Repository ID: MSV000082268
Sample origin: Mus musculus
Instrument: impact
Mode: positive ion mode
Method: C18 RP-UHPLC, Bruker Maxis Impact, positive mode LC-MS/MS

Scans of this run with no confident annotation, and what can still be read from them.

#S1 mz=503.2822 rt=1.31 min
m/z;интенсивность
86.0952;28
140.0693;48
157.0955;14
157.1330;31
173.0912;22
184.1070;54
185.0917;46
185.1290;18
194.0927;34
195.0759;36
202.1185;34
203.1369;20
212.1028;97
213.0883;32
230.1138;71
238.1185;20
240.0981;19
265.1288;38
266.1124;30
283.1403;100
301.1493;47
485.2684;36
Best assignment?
C21H39N6O8+; most likely C21H38N6O8 as [M+H]+. No structure assigned. Likely class: Carboxylic acids and derivatives. Confidence 0.87.
Assigned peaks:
- 86.0952 C5H12N+
- 157.1330 C8H17N2O+
- 173.0912 C7H13N2O3+
- 184.1070 C8H14N3O2+
- 185.0917 C8H13N2O3+
- 185.1290 C9H17N2O2+
- 194.0927 C9H12N3O2+
- 195.0759 C9H11N2O3+
- 202.1185 C8H16N3O3+
- 212.1028 C9H14N3O3+
- 213.0883 C10H9N6+
- 230.1138 C9H16N3O4+
- 238.1185 C11H16N3O3+
- 240.0981 C10H14N3O4+
- 266.1124 C12H16N3O4+
- 301.1493 C12H21N4O5+
- 485.2684 C21H37N6O7+ (H2O lost)
Chance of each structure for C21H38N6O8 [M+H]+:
- CC(C)CC(NC(=O)C(C)NC(=O)C(NC(=O)C(N)CCC(N)=O)C(C)O)C(=O)NC(C)C(=O)O (in silico) (13%)
- not listed (87%)

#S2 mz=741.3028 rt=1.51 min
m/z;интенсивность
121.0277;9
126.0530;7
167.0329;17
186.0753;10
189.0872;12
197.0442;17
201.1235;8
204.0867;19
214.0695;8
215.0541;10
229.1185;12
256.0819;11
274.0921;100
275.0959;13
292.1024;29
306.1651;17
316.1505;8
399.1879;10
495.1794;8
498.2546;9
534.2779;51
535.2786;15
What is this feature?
Ranked ion formulas (unconfirmed): C29H49N4O18+, score 0.09.

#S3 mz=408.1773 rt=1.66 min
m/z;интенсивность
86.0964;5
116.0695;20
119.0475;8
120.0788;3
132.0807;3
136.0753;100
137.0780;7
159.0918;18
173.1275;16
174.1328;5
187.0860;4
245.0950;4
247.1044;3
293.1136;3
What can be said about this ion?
Tentatively Tyr-Glu-Pro, NC(Cc1ccc(O)cc1)C(=O)NC(CCC(=O)O)C(=O)N1CCCC1C(=O)O or a related isomer (C19H25N3O7, [M+H]+). Likely class: Carboxylic acids and derivatives. Confidence 0.52.
Assigned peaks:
- 86.0964 C5H12N+
- 116.0695 C5H10NO2+
- 136.0753 C8H10NO+
- 159.0918 C10H11N2+
- 173.1275 C8H17N2O2+
- 187.0860 C11H11N2O+
Chance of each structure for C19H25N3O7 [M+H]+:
- NC(CCC(=O)NC(Cc1ccc(O)cc1)C(=O)N1CCCC1C(=O)O)C(=O)O (in silico) (13%)
- Tyr-Glu-Pro, NC(Cc1ccc(O)cc1)C(=O)NC(CCC(=O)O)C(=O)N1CCCC1C(=O)O (4%)
- not listed (83%)

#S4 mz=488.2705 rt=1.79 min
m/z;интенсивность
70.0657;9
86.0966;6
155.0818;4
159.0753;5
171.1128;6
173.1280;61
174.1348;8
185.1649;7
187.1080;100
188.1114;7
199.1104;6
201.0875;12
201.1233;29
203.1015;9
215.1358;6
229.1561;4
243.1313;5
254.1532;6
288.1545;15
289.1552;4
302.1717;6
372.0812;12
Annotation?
C21H38N5O8+; most likely C21H37N5O8 as [M+H]+. No structure assigned. Likely class: Polypeptides. Confidence 0.86.
Assigned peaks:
- 70.0657 C4H8N+
- 86.0966 C5H12N+
- 155.0818 C7H11N2O2+
- 159.0753 C6H11N2O3+
- 171.1128 C8H15N2O2+
- 173.1280 C8H17N2O2+
- 174.1348 C6H16N5O+
- 185.1649 C10H21N2O+
- 187.1080 C8H15N2O3+
- 199.1104 C14H15O+
- 201.0875 C8H13N2O4+
- 201.1233 C9H17N2O3+
- 203.1015 C8H15N2O4+
- 254.1532 C17H20NO+
- 288.1545 C12H22N3O5+
- 302.1717 C13H24N3O5+

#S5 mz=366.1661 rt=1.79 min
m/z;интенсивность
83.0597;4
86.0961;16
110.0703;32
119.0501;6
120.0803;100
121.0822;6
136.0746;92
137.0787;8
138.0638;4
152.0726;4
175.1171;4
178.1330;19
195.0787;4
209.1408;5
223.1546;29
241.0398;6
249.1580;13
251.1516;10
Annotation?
Ion formula probably C17H24N3O6+. Confidence 0.59.
Assigned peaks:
- 83.0597 C4H7N2+
- 86.0961 C5H12N+
- 110.0703 C5H8N3+
- 119.0501 C8H7O+
- 136.0746 C8H10NO+
- 178.1330 C10H16N3+
- 223.1546 C13H21NO2+•
- 249.1580 C14H21N2O2+

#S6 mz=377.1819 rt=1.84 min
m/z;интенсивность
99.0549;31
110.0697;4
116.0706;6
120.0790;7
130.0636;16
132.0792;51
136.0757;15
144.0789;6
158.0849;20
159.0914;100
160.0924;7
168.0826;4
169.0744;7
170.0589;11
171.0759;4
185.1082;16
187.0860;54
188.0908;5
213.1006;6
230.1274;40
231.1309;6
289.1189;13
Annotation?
Small ions: 116.0706 C5H10NO2+, 99.0549 C4H7N2O+.

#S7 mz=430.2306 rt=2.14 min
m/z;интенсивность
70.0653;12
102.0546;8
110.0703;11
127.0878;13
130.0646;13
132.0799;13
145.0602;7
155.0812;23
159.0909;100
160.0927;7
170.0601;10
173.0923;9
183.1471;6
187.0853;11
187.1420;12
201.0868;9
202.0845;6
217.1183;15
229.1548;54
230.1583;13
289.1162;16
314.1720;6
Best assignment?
Small ions: 159.0909 C10H11N2+, 145.0602 C5H9N2O3+, 130.0646 C9H8N+, 102.0546 C4H8NO2+, 70.0653 C4H8N+. Commonly read as 159.0909 (tryptophan immonium), though other structures fit.

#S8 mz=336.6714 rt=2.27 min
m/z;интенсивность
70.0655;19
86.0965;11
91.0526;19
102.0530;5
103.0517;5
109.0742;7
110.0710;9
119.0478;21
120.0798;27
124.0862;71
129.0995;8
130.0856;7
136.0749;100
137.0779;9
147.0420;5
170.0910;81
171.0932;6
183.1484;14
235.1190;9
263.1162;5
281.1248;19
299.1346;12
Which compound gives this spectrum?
Small ions: 86.0965 C5H12N+, 70.0655 C4H8N+. Commonly read as 70.0655 (proline immonium), though other structures fit.

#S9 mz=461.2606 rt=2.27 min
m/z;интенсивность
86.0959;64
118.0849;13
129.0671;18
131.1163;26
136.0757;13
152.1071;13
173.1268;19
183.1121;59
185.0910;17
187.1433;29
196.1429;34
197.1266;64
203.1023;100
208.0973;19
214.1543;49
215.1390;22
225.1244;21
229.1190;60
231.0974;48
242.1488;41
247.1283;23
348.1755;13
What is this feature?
Ion formula probably C20H37N4O8+. Confidence 0.69.
Assigned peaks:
- 86.0959 C5H12N+
- 136.0757 C8H10NO+
- 152.1071 C9H14NO+
- 173.1268 C8H17N2O2+
- 183.1121 C9H15N2O2+
- 185.0910 C8H13N2O3+
- 187.1433 C9H19N2O2+
- 196.1429 C10H18N3O+
- 197.1266 C10H17N2O2+
- 203.1023 C8H15N2O4+
- 208.0973 C11H14NO3+
- 214.1543 C10H20N3O2+
- 215.1390 C10H19N2O3+
- 225.1244 C11H17N2O3+
- 229.1190 C10H17N2O4+
- 231.0974 C9H15N2O5+
- 242.1488 C11H20N3O3+
- 247.1283 C10H19N2O5+
- 348.1755 C14H26N3O7+
Chance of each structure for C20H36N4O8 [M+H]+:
- CC(C)CC(N)C(=O)NC(C(=O)NC(CCC(=O)O)C(=O)NC(C(=O)O)C(C)C)C(C)O (in silico) (11%)
- CCC(C)C(N)C(=O)NC(C(=O)NC(CCC(=O)O)C(=O)NC(C(=O)O)C(C)C)C(C)O (in silico) (3%)
- not listed (86%)

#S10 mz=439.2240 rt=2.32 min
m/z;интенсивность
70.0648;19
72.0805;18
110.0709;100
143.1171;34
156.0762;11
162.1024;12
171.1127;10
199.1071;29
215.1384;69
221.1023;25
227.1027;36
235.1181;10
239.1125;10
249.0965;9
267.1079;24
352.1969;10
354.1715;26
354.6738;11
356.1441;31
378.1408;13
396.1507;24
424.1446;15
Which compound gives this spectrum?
Small ions: 72.0805 C4H10N+, 70.0648 C4H8N+. Commonly read as 70.0648 (proline immonium), though other structures fit.

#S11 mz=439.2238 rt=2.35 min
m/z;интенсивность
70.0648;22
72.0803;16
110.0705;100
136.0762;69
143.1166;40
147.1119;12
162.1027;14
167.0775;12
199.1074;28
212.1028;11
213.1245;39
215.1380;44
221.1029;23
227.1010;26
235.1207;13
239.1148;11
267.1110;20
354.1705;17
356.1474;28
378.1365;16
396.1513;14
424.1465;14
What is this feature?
Small ions: 147.1119 C6H15N2O2+, 136.0762 C8H10NO+, 72.0803 C4H10N+, 70.0648 C4H8N+. Commonly read as 136.0762 (tyrosine immonium), 70.0648 (proline immonium), though other structures fit.

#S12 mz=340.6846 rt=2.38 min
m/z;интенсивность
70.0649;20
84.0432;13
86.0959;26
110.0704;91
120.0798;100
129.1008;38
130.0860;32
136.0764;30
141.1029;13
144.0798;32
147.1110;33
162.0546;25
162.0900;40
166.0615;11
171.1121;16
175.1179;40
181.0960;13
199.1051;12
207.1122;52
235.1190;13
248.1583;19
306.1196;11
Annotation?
Small ions: 136.0764 C8H10NO+, 86.0959 C5H12N+, 70.0649 C4H8N+. Commonly read as 136.0764 (tyrosine immonium), 86.0959 (leucine or isoleucine immonium), 70.0649 (proline immonium), though other structures fit.

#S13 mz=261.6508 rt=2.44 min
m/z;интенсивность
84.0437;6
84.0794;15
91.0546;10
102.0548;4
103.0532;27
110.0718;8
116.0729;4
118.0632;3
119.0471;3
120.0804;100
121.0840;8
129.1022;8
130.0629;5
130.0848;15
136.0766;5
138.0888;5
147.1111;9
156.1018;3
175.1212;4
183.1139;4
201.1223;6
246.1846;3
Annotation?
Unknown.

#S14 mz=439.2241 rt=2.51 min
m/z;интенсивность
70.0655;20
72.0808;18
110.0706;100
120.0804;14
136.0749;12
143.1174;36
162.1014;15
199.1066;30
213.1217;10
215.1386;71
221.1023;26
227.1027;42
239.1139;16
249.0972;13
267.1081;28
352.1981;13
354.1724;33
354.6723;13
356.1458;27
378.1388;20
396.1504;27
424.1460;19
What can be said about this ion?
Small ions: 72.0808 C4H10N+, 70.0655 C4H8N+. Commonly read as 70.0655 (proline immonium), though other structures fit.

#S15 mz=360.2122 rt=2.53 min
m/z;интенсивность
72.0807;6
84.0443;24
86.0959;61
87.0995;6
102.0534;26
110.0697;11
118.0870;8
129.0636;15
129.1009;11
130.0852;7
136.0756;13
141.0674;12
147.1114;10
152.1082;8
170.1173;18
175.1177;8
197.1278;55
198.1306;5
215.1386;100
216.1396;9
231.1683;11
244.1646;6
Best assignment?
Tentatively Glu-Val-Leu, CC(C)CC(NC(=O)C(NC(=O)C(N)CCC(=O)O)C(C)C)C(=O)O or a related isomer (C16H29N3O6, [M+H]+). Confidence 0.51.
Assigned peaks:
- 72.0807 C4H10N+
- 84.0443 C4H6NO+
- 86.0959 C5H12N+
- 118.0870 C5H12NO2+
- 130.0852 C6H12NO2+
- 136.0756 C8H10NO+
- 147.1114 C6H15N2O2+
- 170.1173 C9H16NO2+
- 197.1278 C10H17N2O2+
- 215.1386 C10H19N2O3+
- 231.1683 C11H23N2O3+
- 244.1646 C11H22N3O3+
Chance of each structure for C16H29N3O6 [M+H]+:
- Glu-Val-Leu, CC(C)CC(NC(=O)C(NC(=O)C(N)CCC(=O)O)C(C)C)C(=O)O (11%)
- Glu-Leu-Val, CC(C)CC(NC(=O)C(N)CCC(=O)O)C(=O)NC(C(=O)O)C(C)C (9%)
- Glu-Val-Ile, CCC(C)C(NC(=O)C(NC(=O)C(N)CCC(=O)O)C(C)C)C(=O)O (4%)
- Glu-Ile-Val, CCC(C)C(NC(=O)C(N)CCC(=O)O)C(=O)NC(C(=O)O)C(C)C (4%)
- not listed (72%)

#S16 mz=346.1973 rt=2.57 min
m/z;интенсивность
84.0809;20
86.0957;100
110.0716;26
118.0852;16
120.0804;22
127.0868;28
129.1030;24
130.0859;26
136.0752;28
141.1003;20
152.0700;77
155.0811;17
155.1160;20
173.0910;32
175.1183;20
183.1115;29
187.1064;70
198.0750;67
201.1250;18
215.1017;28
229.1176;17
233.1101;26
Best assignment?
Ion formula probably C15H28N3O6+. Confidence 0.60.
Assigned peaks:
- 84.0809 C5H10N+
- 86.0957 C5H12N+
- 110.0716 C5H8N3+
- 118.0852 C5H12NO2+
- 127.0868 C6H11N2O+
- 130.0859 C6H12NO2+
- 136.0752 C8H10NO+
- 152.0700 C8H10NO2+
- 155.0811 C7H11N2O2+
- 173.0910 C7H13N2O3+
- 183.1115 C9H15N2O2+
- 187.1064 C8H15N2O3+
- 198.0750 C9H12NO4+
- 201.1250 C12H15N3+•
- 215.1017 C9H15N2O4+
- 229.1176 C10H17N2O4+
Chance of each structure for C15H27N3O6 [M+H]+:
- Leu-Asp-Val, CC(C)CC(N)C(=O)NC(CC(=O)O)C(=O)NC(C(=O)O)C(C)C (34%)
- Ile-Asp-Val, CCC(C)C(N)C(=O)NC(CC(=O)O)C(=O)NC(C(=O)O)C(C)C (3%)
- not listed (63%)

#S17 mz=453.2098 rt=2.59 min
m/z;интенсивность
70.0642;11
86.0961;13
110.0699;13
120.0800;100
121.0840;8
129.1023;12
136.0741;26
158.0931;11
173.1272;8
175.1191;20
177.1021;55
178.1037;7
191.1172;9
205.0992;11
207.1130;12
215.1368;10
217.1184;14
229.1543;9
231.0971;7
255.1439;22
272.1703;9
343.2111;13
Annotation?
Small ions: 86.0961 C5H12N+, 70.0642 C4H8N+.

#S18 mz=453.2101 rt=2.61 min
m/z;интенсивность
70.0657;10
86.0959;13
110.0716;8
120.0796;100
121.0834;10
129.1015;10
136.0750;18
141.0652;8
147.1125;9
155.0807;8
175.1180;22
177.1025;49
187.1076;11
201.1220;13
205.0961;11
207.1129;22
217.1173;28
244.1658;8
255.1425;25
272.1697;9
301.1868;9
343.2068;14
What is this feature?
Small ions: 141.0652 C6H9N2O2+, 86.0959 C5H12N+, 70.0657 C4H8N+.

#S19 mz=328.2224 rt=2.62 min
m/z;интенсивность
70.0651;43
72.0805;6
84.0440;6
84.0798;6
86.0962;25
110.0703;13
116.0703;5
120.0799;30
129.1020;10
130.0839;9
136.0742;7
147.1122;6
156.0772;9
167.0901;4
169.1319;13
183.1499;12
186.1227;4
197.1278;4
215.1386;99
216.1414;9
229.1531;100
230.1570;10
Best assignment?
Tentatively CCC(C)C(NC(=O)C1CCCN1C(=O)C(N)C(C)C)C(=O)O or a related isomer (C16H29N3O4, [M+H]+). Confidence 0.52.
Assigned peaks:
- 70.0651 C4H8N+
- 72.0805 C4H10N+
- 84.0440 C4H6NO+
- 84.0798 C5H10N+
- 86.0962 C5H12N+
- 110.0703 C5H8N3+
- 116.0703 C5H10NO2+
- 136.0742 C8H10NO+
- 147.1122 C6H15N2O2+
- 156.0772 C6H10N3O2+
- 169.1319 C9H17N2O+
- 183.1499 C10H19N2O+
- 186.1227 C8H16N3O2+
- 197.1278 C10H17N2O2+
- 215.1386 C10H19N2O3+
- 229.1531 C11H21N2O3+ (C5H9NO lost)
Chance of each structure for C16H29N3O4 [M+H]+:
- CCC(C)C(NC(=O)C1CCCN1C(=O)C(N)C(C)C)C(=O)O (32%)
- Diprotin B, CC(C)CC(NC(=O)C1CCCN1C(=O)C(N)C(C)C)C(=O)O (21%)
- Ile-Pro-Val, CCC(C)C(N)C(=O)N1CCCC1C(=O)NC(C(=O)O)C(C)C (4%)
- not listed (43%)

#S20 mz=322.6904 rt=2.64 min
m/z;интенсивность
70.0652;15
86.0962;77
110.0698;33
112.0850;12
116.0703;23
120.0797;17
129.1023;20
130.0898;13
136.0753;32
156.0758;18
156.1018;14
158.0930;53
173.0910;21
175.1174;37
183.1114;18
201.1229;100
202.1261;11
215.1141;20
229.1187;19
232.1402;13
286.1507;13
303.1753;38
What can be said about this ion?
Small ions: 116.0703 C5H10NO2+, 86.0962 C5H12N+, 70.0652 C4H8N+. Commonly read as 86.0962 (leucine or isoleucine immonium), 70.0652 (proline immonium), though other structures fit.

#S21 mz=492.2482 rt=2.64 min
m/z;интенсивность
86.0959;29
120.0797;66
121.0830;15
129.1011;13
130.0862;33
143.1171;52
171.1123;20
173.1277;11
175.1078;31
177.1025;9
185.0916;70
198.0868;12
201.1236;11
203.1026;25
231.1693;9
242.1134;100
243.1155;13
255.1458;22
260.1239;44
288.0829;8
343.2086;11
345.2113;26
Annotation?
C20H38N5O7S+; most likely C20H37N5O7S as [M+H]+. No structure assigned. This scan alone may not settle the call. Confidence 0.81.
Assigned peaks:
- 86.0959 C5H12N+
- 130.0862 C6H12NO2+
- 143.1171 C7H15N2O+
- 171.1123 C8H15N2O2+
- 173.1277 C8H17N2O2+
- 175.1078 C7H15N2O3+
- 177.1025 C10H13N2O+
- 185.0916 C8H13N2O3+
- 198.0868 C8H12N3O3+
- 201.1236 C9H17N2O3+
- 203.1026 C8H15N2O4+
- 231.1693 C11H23N2O3+
- 242.1134 C10H16N3O4+
- 255.1458 C11H19N4O3+
- 260.1239 C10H18N3O5+
- 288.0829 C10H14N3O7+

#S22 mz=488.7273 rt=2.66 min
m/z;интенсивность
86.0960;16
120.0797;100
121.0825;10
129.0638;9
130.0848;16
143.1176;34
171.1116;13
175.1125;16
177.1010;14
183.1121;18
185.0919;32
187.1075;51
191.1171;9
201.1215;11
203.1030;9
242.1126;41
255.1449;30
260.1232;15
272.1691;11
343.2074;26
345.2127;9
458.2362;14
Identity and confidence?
Small ions: 86.0960 C5H12N+. Commonly read as 86.0960 (leucine or isoleucine immonium), though other structures fit.
